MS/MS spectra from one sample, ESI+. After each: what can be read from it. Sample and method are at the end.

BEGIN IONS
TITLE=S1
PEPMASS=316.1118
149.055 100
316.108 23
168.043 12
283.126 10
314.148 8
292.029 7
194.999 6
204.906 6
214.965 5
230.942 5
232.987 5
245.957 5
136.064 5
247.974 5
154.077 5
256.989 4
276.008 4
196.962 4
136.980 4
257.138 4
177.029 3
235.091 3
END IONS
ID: The ion is C16H18N3O2S+. This scan alone may not settle the call. Much of the strong signal is not assigned to this ion. tR 164 s.

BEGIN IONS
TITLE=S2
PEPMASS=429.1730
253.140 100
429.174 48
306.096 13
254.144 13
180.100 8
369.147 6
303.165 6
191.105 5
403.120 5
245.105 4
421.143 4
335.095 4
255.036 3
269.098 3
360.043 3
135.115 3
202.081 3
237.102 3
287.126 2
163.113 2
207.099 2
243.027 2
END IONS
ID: Losses from the precursor: C6H8O6 to 253.140. The ion is C18H30NaO10+. This scan alone may not settle the call. tR 169 s.

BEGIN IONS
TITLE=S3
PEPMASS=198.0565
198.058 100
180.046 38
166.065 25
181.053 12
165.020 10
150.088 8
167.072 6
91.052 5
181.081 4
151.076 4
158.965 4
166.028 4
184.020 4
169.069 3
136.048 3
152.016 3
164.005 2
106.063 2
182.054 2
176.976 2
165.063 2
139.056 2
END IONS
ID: Losses from the precursor: H2O to 180.046. Fragments: 180.046 C9H10NOS+, 152.016 C7H6NOS+, 151.076 C9H11O2+. Best ion formula, uncertain: C9H12NO2S+. tR 165 s.

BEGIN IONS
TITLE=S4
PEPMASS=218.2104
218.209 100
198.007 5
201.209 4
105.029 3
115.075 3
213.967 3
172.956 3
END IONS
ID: Best ion formula, uncertain: C12H28NO2+. This scan alone may not settle the call. tR 173 s.

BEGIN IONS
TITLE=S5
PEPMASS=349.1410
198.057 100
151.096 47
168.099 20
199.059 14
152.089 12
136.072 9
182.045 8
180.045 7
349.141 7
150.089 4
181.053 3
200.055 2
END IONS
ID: Best ion formula, uncertain: C20H22NaO4+. This ion alone may not settle the call. Much of the strong signal is not assigned to this ion. tR 166 s.

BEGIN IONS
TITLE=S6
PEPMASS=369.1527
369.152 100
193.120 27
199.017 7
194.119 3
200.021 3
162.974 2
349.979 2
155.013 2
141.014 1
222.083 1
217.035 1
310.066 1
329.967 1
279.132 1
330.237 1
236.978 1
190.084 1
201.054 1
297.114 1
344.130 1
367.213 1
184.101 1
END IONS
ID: Losses from the precursor: C6H8O6 to 193.120. Assigned ions: 217.035 C8H9O7+, 141.014 C4H6NaO4+. Ion C16H26NaO8+, likely [M+Na]+ of C16H26O8; structure open. tR 167 s.

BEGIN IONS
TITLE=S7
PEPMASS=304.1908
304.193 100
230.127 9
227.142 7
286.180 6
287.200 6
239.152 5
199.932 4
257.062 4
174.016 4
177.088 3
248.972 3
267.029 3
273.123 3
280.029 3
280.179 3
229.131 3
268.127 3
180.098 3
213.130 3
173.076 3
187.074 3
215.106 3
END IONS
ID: Losses from the precursor: H2O to 286.180. Formula: undetermined. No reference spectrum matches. tR 174 s.

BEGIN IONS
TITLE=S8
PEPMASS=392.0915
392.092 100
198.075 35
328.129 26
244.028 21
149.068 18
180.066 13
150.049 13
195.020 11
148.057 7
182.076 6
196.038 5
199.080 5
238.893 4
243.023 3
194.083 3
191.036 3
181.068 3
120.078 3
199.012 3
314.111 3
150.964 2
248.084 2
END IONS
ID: Assigned ions: 328.129 C17H18N3O4+, 244.028 C9H10NO5S+, 198.075 C9H12NO4+, 180.066 C9H10NO3+. Ion C17H18N3O6S+, likely [M+H]+ of C17H17N3O6S; structure open. Class: Benzimidazoles. tR 165 s.
Possible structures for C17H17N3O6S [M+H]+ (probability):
  COc1ccc2nc(S(=O)(=O)Cc3ncc(C(=O)O)c(OC)c3C)[nH]c2c1 (in silico), p=0.17
  something else, p=0.83

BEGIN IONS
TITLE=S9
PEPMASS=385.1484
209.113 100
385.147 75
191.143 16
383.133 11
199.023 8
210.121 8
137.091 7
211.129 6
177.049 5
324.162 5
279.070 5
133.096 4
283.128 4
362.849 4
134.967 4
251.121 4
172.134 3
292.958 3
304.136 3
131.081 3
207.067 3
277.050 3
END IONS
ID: Ion C16H26NaO9+, likely [M+Na]+ of C16H26O9; structure open. This scan alone may not settle the call. tR 164 s.

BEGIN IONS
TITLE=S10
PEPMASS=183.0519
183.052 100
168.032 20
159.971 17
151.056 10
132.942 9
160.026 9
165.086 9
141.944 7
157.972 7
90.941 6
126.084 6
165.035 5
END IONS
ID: Reads as inorganic or metal-containing ion. This scan alone may not settle the call. tR 174 s.

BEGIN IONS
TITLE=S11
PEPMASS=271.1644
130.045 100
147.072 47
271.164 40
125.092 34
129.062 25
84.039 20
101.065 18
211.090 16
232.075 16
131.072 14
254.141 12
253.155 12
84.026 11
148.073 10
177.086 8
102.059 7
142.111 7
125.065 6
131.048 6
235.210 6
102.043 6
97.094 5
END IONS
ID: Losses from the precursor: H2O to 253.155. The ion is C13H23N2O4+. This scan alone may not settle the call. Much of the strong signal is not assigned to this ion. tR 168 s.

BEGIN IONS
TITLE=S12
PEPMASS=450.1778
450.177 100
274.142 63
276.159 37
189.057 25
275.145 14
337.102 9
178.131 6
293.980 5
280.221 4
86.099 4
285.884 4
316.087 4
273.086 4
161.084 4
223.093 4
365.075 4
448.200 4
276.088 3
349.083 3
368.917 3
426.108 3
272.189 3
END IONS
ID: Losses from the precursor: C6H8O6 to 274.142. Ion C22H28NO9+, likely [M+H]+ of C22H27NO9; structure open. This scan alone may not settle the call. tR 174 s.
Possible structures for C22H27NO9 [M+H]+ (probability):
  O=C(O)C1OC(Oc2cc(C=CC=CC(=O)N3CCCCC3)ccc2O)C(O)C(O)C1O, p=0.18
  O=C(O)C1OC(Oc2ccc(C=CC=CC(=O)N3CCCCC3)cc2O)C(O)C(O)C1O (in silico), p=0.06
  something else, p=0.76

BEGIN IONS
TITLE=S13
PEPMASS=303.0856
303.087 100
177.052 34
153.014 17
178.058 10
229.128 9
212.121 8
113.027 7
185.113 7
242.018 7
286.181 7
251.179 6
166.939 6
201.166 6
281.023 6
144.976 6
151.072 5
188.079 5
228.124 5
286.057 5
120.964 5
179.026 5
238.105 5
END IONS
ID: Fragments: 177.052 C10H9O3+, 144.976 C4HO6+. Best ion formula, uncertain: C16H15O6+. tR 173 s.

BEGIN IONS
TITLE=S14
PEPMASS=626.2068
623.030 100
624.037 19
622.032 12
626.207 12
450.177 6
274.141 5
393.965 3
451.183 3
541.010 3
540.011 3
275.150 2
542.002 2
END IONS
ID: The ion is C28H36NO15+. This scan alone may not settle the call. Much of the strong signal is not assigned to this ion. tR 161 s.

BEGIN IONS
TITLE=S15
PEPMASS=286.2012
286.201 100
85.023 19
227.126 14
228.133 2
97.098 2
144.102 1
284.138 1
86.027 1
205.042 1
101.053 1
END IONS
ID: Losses from the precursor: C3H9N to 227.126. Main product ions: 227.126 C12H19O4+, 144.102 C7H14NO2+. The ion is C15H28NO4+. tR 174 s.

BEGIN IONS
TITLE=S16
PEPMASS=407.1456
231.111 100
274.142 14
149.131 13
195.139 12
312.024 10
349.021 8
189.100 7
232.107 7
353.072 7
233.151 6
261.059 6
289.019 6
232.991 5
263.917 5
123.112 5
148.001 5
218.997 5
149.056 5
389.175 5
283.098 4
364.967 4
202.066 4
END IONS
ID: Losses from the precursor: C6H8O6 to 231.111. Tentative formulas, best first: C19H23N2O8+ 0.21. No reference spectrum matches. tR 172 s.

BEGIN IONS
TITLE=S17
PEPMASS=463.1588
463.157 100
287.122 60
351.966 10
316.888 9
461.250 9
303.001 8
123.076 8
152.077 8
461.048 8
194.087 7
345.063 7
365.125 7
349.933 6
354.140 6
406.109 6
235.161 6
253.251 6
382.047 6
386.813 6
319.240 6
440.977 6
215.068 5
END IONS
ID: Best ion formula, uncertain: C21H28NaO10+. This scan alone may not settle the call. tR 173 s.

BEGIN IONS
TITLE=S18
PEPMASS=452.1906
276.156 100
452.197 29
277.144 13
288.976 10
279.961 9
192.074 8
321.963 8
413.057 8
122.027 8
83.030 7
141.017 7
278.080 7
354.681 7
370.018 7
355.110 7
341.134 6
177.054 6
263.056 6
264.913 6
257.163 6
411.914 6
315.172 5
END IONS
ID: Losses from the precursor: C6H8O6 to 276.156. Best ion formula, uncertain: C22H30NO9+. This scan alone may not settle the call. tR 172 s.

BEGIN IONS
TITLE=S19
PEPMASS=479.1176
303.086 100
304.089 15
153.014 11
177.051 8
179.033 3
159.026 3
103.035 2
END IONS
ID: Losses from the precursor: C6H8O6 to 303.086. Best ion formula, uncertain: C22H23O12+. This scan alone may not settle the call. tR 172 s.

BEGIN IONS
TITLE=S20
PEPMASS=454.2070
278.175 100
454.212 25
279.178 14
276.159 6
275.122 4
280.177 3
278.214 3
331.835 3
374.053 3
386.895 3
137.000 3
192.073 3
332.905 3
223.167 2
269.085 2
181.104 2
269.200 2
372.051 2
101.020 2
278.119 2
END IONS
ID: Losses from the precursor: C6H8O6 to 278.175. Ion C22H32NO9+, likely [M+H]+ of C22H31NO9; structure open. This scan alone may not settle the call. tR 176 s.
Possible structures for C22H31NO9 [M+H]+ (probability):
  O=C(O)C1OC(Oc2cc(CCCCC(=O)N3CCCCC3)ccc2O)C(O)C(O)C1O (in silico), p=0.07
  O=C(O)C1OC(Oc2ccc(CCCCC(=O)N3CCCCC3)cc2O)C(O)C(O)C1O (in silico), p=0.07
  something else, p=0.86

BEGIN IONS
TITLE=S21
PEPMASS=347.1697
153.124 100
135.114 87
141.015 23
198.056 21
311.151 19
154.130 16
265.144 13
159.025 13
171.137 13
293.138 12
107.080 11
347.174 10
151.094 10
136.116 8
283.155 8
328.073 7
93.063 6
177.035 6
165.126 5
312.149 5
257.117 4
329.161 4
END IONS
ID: Losses from the precursor: 3 H2O to 293.138, C6H8O6 to 171.137. Best ion formula, uncertain: C16H27O8+. This scan alone may not settle the call. Much of the strong signal is not assigned to this ion. tR 168 s.

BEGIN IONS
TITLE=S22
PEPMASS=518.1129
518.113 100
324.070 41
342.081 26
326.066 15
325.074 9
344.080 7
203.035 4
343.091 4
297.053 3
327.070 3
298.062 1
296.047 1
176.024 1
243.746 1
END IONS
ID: Losses from the precursor: C6H8O6 to 342.081. [M+H]+ of C24H21ClFN3O7; a weak lead is 1-hydroxymidazolam beta-glucuronide, O=C(O)C1OC(OCc2ncc3n2-c2ccc(Cl)cc2C(c2ccccc2F)=NC3)C(O)C(O)C1O or something close to it. Class: Benzodiazepines. tR 170 s.
Possible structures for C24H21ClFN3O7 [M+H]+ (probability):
  1-hydroxymidazolam beta-glucuronide, O=C(O)C1OC(OCc2ncc3n2-c2ccc(Cl)cc2C(c2ccccc2F)=NC3)C(O)C(O)C1O, p=0.67
  4-hydroxymidazolam beta-glucuronide, Cc1ncc2n1-c1ccc(Cl)cc1C(c1ccccc1F)=NC2OC1OC(C(=O)O)C(O)C(O)C1O, p=0.05
  something else, p=0.28

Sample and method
Species: Homo sapiens
Mass spectrometer: maXis
Study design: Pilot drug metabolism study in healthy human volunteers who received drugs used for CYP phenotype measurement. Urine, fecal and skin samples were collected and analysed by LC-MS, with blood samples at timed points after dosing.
Material: urine
Clinical group: healthy
Study: DrugMetabolism
